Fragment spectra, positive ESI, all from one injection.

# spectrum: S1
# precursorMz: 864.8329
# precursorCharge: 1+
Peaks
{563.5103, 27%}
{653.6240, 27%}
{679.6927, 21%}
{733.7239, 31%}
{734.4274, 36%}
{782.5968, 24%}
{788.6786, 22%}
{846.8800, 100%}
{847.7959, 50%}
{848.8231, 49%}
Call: Best ion formula, uncertain: C55H110NO5+. tR 73.3 min.

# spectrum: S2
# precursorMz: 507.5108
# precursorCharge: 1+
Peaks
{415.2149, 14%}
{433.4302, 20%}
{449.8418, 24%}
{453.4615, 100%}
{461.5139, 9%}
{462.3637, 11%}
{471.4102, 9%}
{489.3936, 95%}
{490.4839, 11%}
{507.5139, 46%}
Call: Best ion formula, uncertain: C34H67O2+. This scan alone may not settle the call. Some main peaks are unassigned, so the spectrum may be mixed. tR 73.3 min.

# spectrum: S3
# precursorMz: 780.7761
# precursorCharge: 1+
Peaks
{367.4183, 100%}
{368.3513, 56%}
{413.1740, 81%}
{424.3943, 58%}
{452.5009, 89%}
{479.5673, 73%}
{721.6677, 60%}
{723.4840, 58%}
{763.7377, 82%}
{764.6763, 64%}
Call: Best ion formula, uncertain: C50H102NO4+. This scan alone may not settle the call. tR 73.3 min.

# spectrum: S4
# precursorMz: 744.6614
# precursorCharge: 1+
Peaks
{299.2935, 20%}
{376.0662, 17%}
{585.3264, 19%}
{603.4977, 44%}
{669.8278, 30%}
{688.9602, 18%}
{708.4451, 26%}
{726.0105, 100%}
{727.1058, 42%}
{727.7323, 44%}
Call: Best ion formula, uncertain: C51H86NO2+. tR 73.4 min.

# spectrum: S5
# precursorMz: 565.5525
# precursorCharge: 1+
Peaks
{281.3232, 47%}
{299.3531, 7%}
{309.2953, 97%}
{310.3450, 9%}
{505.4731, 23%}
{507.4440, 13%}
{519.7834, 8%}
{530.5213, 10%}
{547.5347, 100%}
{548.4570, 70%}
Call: Best ion formula, uncertain: C37H73O3+. This scan alone may not settle the call. tR 73.4 min.

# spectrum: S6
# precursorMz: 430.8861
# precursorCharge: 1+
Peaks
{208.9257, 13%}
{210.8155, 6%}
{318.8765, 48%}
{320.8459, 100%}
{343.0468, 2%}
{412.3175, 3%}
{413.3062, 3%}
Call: Reads as inorganic or metal-containing ion. Confidence 0.65. tR 73.5 min.

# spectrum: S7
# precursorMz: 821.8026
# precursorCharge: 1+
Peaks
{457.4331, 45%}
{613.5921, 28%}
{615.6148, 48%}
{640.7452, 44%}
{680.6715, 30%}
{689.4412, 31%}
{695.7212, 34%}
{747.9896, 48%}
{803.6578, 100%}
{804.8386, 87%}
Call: Best ion formula, uncertain: C52H105N2O4+. Another ion of the same compound would help confirm this. tR 73.5 min.

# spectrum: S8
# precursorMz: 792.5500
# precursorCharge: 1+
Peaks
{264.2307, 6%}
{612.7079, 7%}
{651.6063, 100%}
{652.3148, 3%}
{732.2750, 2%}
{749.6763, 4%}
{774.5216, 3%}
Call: The ion is C45H79NO8P+. This scan alone may not settle the call. Some main peaks are unassigned, so the spectrum may be mixed. tR 73.6 min.

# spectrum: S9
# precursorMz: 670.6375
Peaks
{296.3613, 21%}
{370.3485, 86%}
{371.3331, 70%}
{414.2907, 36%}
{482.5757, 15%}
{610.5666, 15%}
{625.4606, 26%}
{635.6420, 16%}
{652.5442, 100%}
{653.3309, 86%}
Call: Best ion formula, uncertain: C45H82NO2+. What was isolated is the M+2 isotope of that ion. tR 73.6 min.

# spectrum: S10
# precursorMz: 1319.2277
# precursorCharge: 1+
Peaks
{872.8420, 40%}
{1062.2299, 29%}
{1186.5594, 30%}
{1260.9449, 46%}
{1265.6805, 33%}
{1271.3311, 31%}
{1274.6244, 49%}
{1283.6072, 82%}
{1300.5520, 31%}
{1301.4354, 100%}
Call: Best ion formula, uncertain: C90H160NO4+. Another ion of the same compound would help confirm this. tR 73.6 min.

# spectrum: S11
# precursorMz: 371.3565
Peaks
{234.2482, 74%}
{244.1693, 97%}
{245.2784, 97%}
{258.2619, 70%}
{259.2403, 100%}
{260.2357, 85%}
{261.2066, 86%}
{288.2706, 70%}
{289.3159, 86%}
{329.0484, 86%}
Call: Best ion formula, uncertain: C27H45+. What was isolated is the M+2 isotope of that ion. tR 73.7 min.

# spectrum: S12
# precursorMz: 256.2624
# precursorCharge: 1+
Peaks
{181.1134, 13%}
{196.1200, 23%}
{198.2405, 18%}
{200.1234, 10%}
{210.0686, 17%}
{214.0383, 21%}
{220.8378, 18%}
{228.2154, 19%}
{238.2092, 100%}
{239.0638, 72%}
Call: Best ion formula, uncertain: C16H34NO+. Some main peaks are unassigned, so the spectrum may be mixed. tR 73.7 min.

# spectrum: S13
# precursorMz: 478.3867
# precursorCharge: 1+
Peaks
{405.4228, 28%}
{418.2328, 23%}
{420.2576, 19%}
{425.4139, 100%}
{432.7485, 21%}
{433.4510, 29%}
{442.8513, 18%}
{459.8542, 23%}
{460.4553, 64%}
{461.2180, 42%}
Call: Best ion formula, uncertain: C29H52NO4+. This scan alone may not settle the call. Some main peaks are unassigned, so the spectrum may be mixed. tR 73.7 min.

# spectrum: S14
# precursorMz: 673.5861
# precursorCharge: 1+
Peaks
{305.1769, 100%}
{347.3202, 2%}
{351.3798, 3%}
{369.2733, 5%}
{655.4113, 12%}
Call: Best ion formula, uncertain: C45H78NaO2+. This scan alone may not settle the call. Some main peaks are unassigned, so the spectrum may be mixed. tR 73.7 min.

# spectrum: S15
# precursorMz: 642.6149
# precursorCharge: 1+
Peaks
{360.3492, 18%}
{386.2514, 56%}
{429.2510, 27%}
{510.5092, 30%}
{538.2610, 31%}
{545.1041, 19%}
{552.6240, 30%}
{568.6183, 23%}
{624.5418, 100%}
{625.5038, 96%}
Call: Best ion formula, uncertain: C43H80NO2+. tR 73.8 min.

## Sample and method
Organism: Mus musculus
MS platform: LTQ Orbitrap Velos
This injection: method: LC-MS/MS lipidomics, positive mode, C18 150 mm; material: brain cortex; time: 1 days; strain: C57BL/6J; extract: MPLEx chloroform/methanol, lipid phase; treatment: mock (PBS)
Project: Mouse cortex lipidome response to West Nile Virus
Keywords: omics, lipidomics, WNV
Accession: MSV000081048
